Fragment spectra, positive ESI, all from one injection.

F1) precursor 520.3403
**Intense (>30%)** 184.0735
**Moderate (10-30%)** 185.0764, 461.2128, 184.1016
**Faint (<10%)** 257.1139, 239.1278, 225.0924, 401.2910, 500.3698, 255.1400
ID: Likely formula C26H50NO7P ([M+H]+, ion C26H51NO7P+). Class: Glycerophospholipids. (p = 0.72). tR 377 s.

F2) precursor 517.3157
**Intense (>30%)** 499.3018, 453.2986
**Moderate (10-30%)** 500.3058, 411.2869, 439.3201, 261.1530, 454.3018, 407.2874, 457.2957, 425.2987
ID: Ion formula C30H45O7+; adduct and structure open. tR 333 s.

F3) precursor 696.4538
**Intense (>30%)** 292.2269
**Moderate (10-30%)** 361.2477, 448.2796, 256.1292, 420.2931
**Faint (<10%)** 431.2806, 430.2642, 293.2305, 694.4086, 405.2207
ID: Likely formula C35H61N5O9 ([M+H]+, ion C35H62N5O9+). Class: Peptidomimetics. (p = 0.75). tR 393 s.
Possible structures for C35H61N5O9 [M+H]+ (probability): Stephensiolide J, CCCCCCCCC=CCCCC(=O)NC1C(=O)NC(CO)C(=O)NC(CO)C(=O)NC(C(C)C)C(=O)NC(C(C)CC)C(=O)OC1C: 45% | other: 55%

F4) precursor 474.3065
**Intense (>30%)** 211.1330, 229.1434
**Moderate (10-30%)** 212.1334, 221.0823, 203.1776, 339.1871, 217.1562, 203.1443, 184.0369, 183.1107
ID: Ion formula probably C24H44NO8+. (p = 0.78). tR 409 s.

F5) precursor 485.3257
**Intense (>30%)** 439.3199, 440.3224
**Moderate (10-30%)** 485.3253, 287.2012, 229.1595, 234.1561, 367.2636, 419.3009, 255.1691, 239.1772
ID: Likely formula C30H44O5 ([M+H]+, ion C30H45O5+). (p = 0.80). tR 368 s.

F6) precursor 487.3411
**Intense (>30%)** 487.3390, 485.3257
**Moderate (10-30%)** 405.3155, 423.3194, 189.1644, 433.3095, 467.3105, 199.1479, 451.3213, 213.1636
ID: Ion formula C30H47O5+; adduct and structure open. tR 353 s.

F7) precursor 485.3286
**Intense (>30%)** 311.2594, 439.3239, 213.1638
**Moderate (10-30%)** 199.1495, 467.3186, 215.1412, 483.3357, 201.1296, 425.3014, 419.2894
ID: Mass differences fit H2O to 467.3186, CH2O2 to 439.3239. tR 381 s.

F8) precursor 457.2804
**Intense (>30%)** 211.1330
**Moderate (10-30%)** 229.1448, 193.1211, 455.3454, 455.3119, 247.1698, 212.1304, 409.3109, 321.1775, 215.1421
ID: Ion formula C24H41O8+; adduct and structure open. A better scan would help confirm this. tR 409 s.

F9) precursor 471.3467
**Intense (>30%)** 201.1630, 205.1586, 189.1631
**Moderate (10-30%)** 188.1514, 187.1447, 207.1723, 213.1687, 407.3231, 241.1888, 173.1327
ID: Ion formula C30H47O4+; adduct and structure open. tR 346 s.

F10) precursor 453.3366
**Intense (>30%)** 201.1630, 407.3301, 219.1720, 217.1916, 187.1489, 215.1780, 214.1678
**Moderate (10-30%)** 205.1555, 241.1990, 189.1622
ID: Ion formula C30H45O3+; adduct and structure open. A better scan would help confirm this. tR 335 s.

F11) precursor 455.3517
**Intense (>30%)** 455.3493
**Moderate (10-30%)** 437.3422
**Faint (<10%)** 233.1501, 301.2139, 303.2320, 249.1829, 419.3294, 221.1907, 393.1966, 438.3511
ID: Likely formula C30H46O3 ([M+H]+, ion C30H47O3+). tR 435 s.

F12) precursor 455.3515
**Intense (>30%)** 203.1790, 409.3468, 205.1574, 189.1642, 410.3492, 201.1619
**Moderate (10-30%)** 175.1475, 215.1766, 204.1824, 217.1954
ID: Ion formula C30H47O3+; adduct and structure open. A better scan would help confirm this. (p = 0.96). tR 404 s.
Possible structures (probability): Hederagenin, CC1(C)CCC2(C(=O)O)CCC3(C)C(=CCC4C5(C)CCC(O)C(C)(CO)C5CCC43C)C2C1 as [M+H-H2O]+: 8% | oleanonic acid, CC1(C)CCC2(C(=O)O)CCC3(C)C(=CCC4C5(C)CCC(=O)C(C)(C)C5CCC43C)C2C1 as [M+H]+: 4% | Corosolic acid, CC1CCC2(C(=O)O)CCC3(C)C(=CCC4C5(C)CC(O)C(O)C(C)(C)C5CCC43C)C2C1C as [M+H-H2O]+: 3% | other: 85%

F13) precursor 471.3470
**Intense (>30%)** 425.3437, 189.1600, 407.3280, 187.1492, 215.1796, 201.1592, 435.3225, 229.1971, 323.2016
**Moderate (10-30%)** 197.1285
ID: Ion formula C30H47O4+; adduct and structure open. A better scan would help confirm this. Much of the strong signal is not assigned to this ion. tR 389 s.

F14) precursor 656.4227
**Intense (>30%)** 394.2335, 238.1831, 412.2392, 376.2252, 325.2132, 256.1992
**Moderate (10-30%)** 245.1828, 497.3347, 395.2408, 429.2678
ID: Likely formula C32H57N5O9 ([M+H]+, ion C32H58N5O9+). A better scan would help confirm this. (p = 0.81). tR 397 s.
Possible structures for C32H57N5O9 [M+H]+ (probability): Stephensiolide G, CCCCCCCCCCCC(=O)NC1C(=O)NC(CO)C(=O)NC(CO)C(=O)NC(C(C)C)C(=O)NC(C(C)C)C(=O)OC1C: 15% | other: 85%

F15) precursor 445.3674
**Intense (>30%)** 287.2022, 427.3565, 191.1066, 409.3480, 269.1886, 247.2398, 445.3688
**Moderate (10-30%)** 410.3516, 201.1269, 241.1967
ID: Likely formula C29H48O3 ([M+H]+, ion C29H49O3+). tR 430 s.

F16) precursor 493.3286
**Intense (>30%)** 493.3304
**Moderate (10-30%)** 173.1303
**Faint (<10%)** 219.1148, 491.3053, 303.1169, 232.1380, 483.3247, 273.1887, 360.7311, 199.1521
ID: Ion formula probably C30H46NaO4+. tR 401 s.

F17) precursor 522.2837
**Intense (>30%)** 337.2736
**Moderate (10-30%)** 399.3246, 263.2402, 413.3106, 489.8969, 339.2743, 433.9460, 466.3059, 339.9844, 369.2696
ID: Ion formula probably C24H45NO9P+. A better scan would help confirm this. tR 365 s.

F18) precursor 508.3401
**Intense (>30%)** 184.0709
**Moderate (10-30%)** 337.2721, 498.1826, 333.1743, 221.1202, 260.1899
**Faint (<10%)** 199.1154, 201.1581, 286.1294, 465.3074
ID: Ion formula C25H51NO7P+; adduct and structure open. A better scan would help confirm this. tR 378 s.

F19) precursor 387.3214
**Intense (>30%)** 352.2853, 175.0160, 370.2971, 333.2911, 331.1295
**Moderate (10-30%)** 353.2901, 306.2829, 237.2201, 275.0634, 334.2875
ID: [M+H]+ of C21H42N2O4; a weak lead is 3-hydroxyhexadecanoyl ornithine, CCCCCCCCCCCCCC(O)CC(=O)NC(CCCN)C(=O)O or something close to it. tR 346 s.

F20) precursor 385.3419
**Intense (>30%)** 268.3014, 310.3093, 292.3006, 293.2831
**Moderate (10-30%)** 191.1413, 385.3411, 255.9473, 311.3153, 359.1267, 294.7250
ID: Ion formula probably C22H45N2O3+. A better scan would help confirm this. tR 428 s.

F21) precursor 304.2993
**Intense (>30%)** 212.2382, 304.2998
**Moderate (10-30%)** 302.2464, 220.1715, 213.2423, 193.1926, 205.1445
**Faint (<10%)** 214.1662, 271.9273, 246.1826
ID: Ion formula C21H38N+; adduct and structure open. A better scan would help confirm this. tR 386 s.

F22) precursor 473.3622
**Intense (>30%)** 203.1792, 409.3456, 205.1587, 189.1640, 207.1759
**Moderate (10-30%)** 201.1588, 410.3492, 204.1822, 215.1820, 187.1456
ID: Ion formula C30H49O4+; adduct and structure open. tR 405 s.

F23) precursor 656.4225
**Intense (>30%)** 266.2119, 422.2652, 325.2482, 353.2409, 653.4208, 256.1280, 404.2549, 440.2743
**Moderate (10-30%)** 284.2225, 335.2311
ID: [M+H]+ of C32H57N5O9; a weak lead is Stephensiolide G, CCCCCCCCCCCC(=O)NC1C(=O)NC(CO)C(=O)NC(CO)C(=O)NC(C(C)C)C(=O)NC(C(C)C)C(=O)OC1C or something close to it. Class: Peptidomimetics. (p = 0.50). tR 406 s.
Possible structures for C32H57N5O9 [M+H]+ (probability): Stephensiolide G, CCCCCCCCCCCC(=O)NC1C(=O)NC(CO)C(=O)NC(CO)C(=O)NC(C(C)C)C(=O)NC(C(C)C)C(=O)OC1C: 18% | other: 82%

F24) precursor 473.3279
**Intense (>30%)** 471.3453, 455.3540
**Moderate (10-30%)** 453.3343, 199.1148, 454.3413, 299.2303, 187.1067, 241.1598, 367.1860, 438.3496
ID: Ion formula probably C29H45O5+. A better scan would help confirm this. Much of the strong signal is not assigned to this ion. tR 368 s.

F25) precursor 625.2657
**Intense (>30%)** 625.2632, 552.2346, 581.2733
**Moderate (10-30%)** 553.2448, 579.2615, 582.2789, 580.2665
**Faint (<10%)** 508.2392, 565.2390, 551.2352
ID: Ion formula probably C35H37N4O7+. A better scan would help confirm this. (p = 0.89). tR 414 s.

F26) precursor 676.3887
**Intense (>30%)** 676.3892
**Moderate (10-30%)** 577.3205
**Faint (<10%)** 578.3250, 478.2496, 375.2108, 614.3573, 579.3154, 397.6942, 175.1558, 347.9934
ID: Likely formula C32H55N5O9 ([M+Na]+, ion C32H55N5NaO9+). This ion alone may not settle the call. (p = 0.80). tR 388 s.

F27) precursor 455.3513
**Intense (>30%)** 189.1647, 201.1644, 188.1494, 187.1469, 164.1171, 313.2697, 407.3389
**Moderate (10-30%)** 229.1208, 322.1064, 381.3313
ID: Ion formula C30H47O3+; adduct and structure open. tR 394 s.

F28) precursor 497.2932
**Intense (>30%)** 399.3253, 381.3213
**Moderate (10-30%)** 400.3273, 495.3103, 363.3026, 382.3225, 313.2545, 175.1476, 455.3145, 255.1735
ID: Ion formula probably C27H45O6S+. tR 340 s.

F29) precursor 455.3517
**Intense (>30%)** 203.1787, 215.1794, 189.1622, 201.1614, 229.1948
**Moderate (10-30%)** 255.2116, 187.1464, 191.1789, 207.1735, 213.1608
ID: Ion formula C30H47O3+; adduct and structure open. tR 430 s.

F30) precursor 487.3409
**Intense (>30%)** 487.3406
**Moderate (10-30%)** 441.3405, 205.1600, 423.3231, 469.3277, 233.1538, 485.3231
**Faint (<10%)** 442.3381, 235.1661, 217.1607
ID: Ion formula C30H47O5+; adduct and structure open. tR 327 s.

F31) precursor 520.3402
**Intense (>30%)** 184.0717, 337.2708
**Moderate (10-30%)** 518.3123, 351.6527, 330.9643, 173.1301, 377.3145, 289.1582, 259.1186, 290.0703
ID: Ion formula probably C26H51NO7P+. tR 384 s.

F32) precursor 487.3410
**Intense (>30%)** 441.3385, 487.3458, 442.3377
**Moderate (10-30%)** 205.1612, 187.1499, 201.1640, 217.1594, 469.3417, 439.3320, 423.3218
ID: Ion formula C30H47O5+; adduct and structure open. tR 348 s.

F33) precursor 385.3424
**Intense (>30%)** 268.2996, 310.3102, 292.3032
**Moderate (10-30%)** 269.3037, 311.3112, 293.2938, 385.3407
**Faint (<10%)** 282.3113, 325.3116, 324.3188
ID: Ion formula probably C22H45N2O3+. A better scan would help confirm this. (p = 0.80). tR 428 s.

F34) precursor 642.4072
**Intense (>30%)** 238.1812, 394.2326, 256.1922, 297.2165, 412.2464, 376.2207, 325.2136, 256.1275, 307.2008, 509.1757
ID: Ion formula probably C31H56N5O9+. (p = 0.64). tR 381 s.
Possible structures for C31H55N5O9 [M+H]+ (probability): Stephensiolide D, CCCCCCCCCC(=O)NC1C(=O)NC(CO)C(=O)NC(CO)C(=O)NC(C(C)C)C(=O)NC(C(C)CC)C(=O)OC1C: 38% | other: 62%

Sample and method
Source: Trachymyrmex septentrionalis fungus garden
Instrument: maXis
Material: fungus garden
Extract: dichloromethane/methanol
Method: C18 reversed phase, ESI, maXis Q-TOF
Project: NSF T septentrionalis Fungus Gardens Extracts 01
